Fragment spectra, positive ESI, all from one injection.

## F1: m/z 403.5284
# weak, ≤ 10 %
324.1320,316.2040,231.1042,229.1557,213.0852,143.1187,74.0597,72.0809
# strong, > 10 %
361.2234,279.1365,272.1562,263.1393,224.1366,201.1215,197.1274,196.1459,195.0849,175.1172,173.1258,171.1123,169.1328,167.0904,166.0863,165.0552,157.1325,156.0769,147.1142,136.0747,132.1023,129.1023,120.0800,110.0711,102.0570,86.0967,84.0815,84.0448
Fragments with one fitting formula: 86.0967 C5H12N+, 84.0815 C5H10N+, 84.0448 C4H6NO+, 74.0597 C3H8NO+, 72.0809 C4H10N+. Often a marker: 86.0967 (leucine or isoleucine immonium), 84.0815 (lysine or pipecolate immonium), 84.0448 (glutamate or glutamine fragment); isomers are possible. No confident formula. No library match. tR 181 s.

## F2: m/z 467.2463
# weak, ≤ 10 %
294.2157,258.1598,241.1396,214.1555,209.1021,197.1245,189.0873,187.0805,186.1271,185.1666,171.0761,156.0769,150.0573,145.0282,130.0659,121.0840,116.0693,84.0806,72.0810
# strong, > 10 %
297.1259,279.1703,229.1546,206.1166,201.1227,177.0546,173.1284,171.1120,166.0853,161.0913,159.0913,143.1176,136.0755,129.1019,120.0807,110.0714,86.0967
Fragments with one fitting formula: 161.0913 C6H13N2O3+, 130.0659 C9H8N+, 116.0693 C5H10NO2+, 86.0967 C5H12N+, 84.0806 C5H10N+, 72.0810 C4H10N+. Often a marker: 86.0967 (leucine or isoleucine immonium); isomers are possible. No confident formula. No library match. tR 207 s.

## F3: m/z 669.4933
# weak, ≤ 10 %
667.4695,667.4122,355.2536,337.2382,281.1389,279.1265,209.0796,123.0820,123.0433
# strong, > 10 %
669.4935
Tentative composition C36H70NaO9+. Another ion of the same compound would help confirm this. tR 367 s.

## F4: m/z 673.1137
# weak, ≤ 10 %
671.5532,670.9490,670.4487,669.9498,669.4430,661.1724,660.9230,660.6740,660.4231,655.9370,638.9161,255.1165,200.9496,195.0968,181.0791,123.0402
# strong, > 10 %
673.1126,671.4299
Tentative composition C27H31KNaO16+. Another ion of the same compound would help confirm this. tR 600 s.

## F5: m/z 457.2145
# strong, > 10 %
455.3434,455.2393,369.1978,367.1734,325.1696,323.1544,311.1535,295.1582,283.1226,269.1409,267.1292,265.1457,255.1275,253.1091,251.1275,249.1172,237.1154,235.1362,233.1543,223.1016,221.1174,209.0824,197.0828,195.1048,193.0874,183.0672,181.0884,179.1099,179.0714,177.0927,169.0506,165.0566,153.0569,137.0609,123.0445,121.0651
Neutral losses: C5H8O4 to 325.1696, C6H10O4 to 311.1535. No confident formula. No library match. tR 710 s.

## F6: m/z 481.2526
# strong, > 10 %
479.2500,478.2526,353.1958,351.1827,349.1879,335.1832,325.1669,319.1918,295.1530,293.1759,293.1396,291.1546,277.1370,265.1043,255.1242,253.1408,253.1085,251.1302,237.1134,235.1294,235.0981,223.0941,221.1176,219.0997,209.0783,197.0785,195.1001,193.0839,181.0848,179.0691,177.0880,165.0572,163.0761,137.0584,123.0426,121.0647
Tentative composition C24H30N10Na+. Another ion of the same compound would help confirm this. tR 728 s.
Annotated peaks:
  177.0880 = C7H9N6+
  197.0785 = C9H10N4Na+
  209.0783 = C10H10N4Na+
  223.0941 = C11H12N4Na+
  235.0981 = C14H11N4+
  251.1302 = C15H15N4+
  253.1408 = C13H18N4Na+

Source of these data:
Sample origin: Mus musculus
Mass spectrometer: maXis
Preparation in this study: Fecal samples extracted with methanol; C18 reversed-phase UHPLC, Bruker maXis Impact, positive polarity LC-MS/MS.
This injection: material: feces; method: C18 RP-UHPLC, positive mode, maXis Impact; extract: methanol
Data set: SEED Mouse Fecal
Tags: mouse, fecal, SEED
